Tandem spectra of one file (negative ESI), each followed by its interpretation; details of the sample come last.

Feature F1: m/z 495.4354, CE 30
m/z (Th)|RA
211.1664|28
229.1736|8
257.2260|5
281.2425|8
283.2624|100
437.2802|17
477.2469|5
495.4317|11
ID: Composition C31H59O4-; not identified further. Class: Fatty Acyls. This scan alone may not settle the call. Elutes at 2.5 min.
Annotated peaks: 283.2624 C18H35O2- | 257.2260 C19H29-

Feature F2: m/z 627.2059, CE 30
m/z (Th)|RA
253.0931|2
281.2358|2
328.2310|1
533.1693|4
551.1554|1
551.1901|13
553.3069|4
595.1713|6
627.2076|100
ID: Tentative formulas, best first: C27H35N2O15- (score 0.08, explains 87%). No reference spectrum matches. Elutes at 2.5 min.

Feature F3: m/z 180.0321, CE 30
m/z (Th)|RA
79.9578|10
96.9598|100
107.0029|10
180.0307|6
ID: Tentative composition C5H10NO4S-. Elutes at 2.5 min.
Annotated peaks: 96.9598 HO4S- (loss of C5H9N)
Ranked candidates for C5H11NO4S [M-H]-: 3-methyliminobutyl hydrogen sulfate, CN=C(C)CCOS(=O)(=O)O (16%) | other (84%)

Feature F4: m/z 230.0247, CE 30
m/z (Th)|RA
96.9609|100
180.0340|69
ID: Tentative composition C6H13ClNO4S-. Another ion of the same compound would help confirm this. Elutes at 2.5 min.
Annotated peaks: 180.0340 C5H10NO4S- (loss of CH3Cl) | 96.9609 HO4S-

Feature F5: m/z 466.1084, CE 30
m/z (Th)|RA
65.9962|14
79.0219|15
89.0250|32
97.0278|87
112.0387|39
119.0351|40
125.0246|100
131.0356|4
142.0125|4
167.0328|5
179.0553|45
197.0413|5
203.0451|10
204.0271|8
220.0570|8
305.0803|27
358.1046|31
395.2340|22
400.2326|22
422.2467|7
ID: Tentative formulas, best first: C22H25ClNO6S- (score 0.16, explains 87%). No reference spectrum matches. Elutes at 2.5 min.

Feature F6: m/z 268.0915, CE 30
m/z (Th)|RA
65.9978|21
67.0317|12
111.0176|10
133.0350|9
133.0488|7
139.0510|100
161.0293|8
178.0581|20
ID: Ion C11H14N3O5-, likely [M-H]- of C11H15N3O5; structure open. Class: Carboxylic acids and derivatives. Elutes at 2.5 min.
Annotated peaks: 139.0510 C6H7N2O2- | 67.0317 C3H3N2- | 65.9978 C3NO-

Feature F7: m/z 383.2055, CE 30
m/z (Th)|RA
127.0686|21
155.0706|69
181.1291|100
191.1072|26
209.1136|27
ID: Tentative composition C20H31O7-. Another ion of the same compound would help confirm this. Some main peaks are unassigned, so the spectrum may be mixed. Elutes at 2.5 min.

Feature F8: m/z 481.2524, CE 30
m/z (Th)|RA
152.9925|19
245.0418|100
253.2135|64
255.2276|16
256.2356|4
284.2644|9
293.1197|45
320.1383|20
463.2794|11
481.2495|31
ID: Tentative composition C22H42O9P-. This scan alone may not settle the call. Elutes at 2.5 min.

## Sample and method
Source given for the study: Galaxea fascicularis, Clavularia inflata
Mass spectrometer: ABI Sciex 6600 TripleTOF
Preparation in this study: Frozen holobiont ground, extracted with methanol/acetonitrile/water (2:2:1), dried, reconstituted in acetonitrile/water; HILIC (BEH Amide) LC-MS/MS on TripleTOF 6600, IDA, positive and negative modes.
Sample: method: HILIC, negative mode; treatment: control (27 °C); material: whole coral holobiont; time: 72 h; chromatography: HILIC; ACQUITY UPLC BEH Amide (100 x 2.1mm,1.7um)
Project: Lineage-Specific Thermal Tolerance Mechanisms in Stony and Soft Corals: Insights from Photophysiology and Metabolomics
